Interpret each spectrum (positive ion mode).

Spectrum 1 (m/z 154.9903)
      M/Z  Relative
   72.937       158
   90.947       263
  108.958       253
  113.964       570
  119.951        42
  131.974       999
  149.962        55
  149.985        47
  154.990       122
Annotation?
Reads as inorganic or metal-containing ion. Confidence 0.80. Elutes at 1498 s.

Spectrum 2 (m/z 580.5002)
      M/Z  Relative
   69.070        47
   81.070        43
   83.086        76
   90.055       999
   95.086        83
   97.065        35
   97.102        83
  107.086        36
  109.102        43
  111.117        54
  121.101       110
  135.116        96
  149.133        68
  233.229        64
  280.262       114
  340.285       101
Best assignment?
Fragments with one fitting formula: 135.116 C10H15+, 121.101 C9H13+, 111.117 C8H15+, 95.086 C7H11+, 90.055 C3H8NO2+, 83.086 C6H11+. Elutes at 1478 s.

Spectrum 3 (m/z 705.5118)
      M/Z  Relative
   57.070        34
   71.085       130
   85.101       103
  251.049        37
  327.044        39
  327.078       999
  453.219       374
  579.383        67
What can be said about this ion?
Fragments with one fitting formula: 85.101 C6H13+, 71.085 C5H11+. Elutes at 1455 s.

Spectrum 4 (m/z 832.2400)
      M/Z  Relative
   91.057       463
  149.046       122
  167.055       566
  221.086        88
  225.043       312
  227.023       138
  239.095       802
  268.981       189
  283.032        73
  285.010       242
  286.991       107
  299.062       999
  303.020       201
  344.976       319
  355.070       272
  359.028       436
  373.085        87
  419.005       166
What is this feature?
Reads as siloxane background ion. Confidence 0.95. Elutes at 1455 s.

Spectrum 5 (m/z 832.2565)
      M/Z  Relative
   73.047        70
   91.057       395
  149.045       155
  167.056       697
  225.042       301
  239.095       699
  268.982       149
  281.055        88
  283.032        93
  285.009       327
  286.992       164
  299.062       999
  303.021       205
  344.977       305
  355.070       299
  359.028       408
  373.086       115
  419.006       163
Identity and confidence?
Reads as siloxane background ion. Confidence 0.95. Elutes at 1454 s.

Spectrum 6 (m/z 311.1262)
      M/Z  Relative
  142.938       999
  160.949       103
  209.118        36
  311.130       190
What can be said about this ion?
Ion formula probably C14H28ClOS2+. This scan alone may not settle the call. Confidence 0.73. Elutes at 1459 s.
Fragment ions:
m/z 142.938 C2H4ClOS2+ (loss of C12H24)
m/z 311.130 C14H28ClOS2+ (precursor)

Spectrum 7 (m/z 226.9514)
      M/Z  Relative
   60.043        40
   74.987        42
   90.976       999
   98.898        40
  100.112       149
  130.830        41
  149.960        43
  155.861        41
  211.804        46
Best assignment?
Reads as inorganic or metal-containing ion. Confidence 0.65. Elutes at 1491 s.

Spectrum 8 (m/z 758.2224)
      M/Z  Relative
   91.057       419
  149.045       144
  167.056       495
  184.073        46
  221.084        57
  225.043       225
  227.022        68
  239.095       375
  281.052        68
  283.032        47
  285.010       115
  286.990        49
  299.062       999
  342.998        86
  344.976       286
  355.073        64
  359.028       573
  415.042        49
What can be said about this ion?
Reads as siloxane background ion. Confidence 0.95. Elutes at 1451 s.

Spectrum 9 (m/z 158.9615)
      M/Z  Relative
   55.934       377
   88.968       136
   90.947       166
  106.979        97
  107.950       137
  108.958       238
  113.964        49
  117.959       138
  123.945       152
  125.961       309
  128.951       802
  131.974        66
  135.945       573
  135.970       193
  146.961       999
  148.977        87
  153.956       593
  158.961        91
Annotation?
Reads as inorganic or metal-containing ion. Confidence 0.80. Elutes at 1500 s.

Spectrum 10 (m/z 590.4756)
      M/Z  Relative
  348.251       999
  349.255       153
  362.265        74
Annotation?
Tentatively CC(C)CCCCCCCCCCCC(=O)OC(CCCCCCCCCCCC(C)C)CC(=O)NCC(=O)O or a related isomer (C34H65NO5, [M+Na]+). This ion alone may not settle the call. Confidence 0.52. Elutes at 1487 s.
Fragment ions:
m/z 348.251 C19H35NNaO3+

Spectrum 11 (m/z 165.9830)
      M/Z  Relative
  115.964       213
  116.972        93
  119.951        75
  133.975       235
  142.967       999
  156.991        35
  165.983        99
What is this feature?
Reads as inorganic or metal-containing ion. Confidence 0.80. Elutes at 1493 s.

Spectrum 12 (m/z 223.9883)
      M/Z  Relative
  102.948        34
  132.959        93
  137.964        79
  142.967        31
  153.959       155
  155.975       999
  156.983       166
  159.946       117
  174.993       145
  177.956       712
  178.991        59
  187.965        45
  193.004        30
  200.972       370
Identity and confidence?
Reads as inorganic or metal-containing ion. Confidence 0.80. Elutes at 1493 s.

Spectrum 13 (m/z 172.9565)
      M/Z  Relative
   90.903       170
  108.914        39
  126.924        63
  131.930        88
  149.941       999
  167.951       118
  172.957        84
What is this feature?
Reads as inorganic or metal-containing ion. Confidence 0.80. Elutes at 1500 s.

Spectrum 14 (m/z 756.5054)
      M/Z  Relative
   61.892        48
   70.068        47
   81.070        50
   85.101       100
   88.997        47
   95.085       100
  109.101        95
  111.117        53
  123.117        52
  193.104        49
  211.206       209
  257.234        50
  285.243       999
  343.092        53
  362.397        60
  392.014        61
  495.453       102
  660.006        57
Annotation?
Fragments with one fitting formula: 123.117 C9H15+, 111.117 C8H15+, 109.101 C8H13+, 95.085 C7H11+, 85.101 C6H13+, 81.070 C6H9+. Elutes at 1473 s.

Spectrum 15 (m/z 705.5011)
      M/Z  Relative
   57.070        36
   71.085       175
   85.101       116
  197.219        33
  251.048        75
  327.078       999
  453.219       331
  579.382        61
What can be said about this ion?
Ion formula probably C45H70O4P+. Confidence 0.67. Elutes at 1464 s.
Possible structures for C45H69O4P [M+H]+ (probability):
tris(2-nonylphenyl) phosphate, CCCCCCCCCc1ccccc1OP(=O)(Oc1ccccc1CCCCCCCCC)Oc1ccccc1CCCCCCCCC, p=0.09
tris[2-(7-methyloctyl)phenyl] phosphate, CC(C)CCCCCCc1ccccc1OP(=O)(Oc1ccccc1CCCCCCC(C)C)Oc1ccccc1CCCCCCC(C)C, p=0.07
tris(4-nonylphenyl) phosphate, CCCCCCCCCc1ccc(OP(=O)(Oc2ccc(CCCCCCCCC)cc2)Oc2ccc(CCCCCCCCC)cc2)cc1, p=0.07
CCCCCCC(C)(C)c1ccc(OP(=O)(Oc2ccc(C(C)(C)CCCCCC)cc2)Oc2ccc(C(C)(C)CCCCCC)cc2)cc1 (in silico), p=0.04
something else, p=0.73
Fragment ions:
m/z 71.085 C5H11+
m/z 85.101 C6H13+
m/z 327.078 C18H16O4P+
m/z 453.219 C27H34O4P+

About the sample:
Source given for the study: environmental samples
Acquired on: Q Exactive
Preparation in this study: Solid-phase extraction (PPL) of seawater and microlayer samples, then untargeted LC-MS/MS on a Q Exactive.
Extract: solid-phase extraction (PPL)
Material: total organic matter
Setting: seaspray mesocosm
Study: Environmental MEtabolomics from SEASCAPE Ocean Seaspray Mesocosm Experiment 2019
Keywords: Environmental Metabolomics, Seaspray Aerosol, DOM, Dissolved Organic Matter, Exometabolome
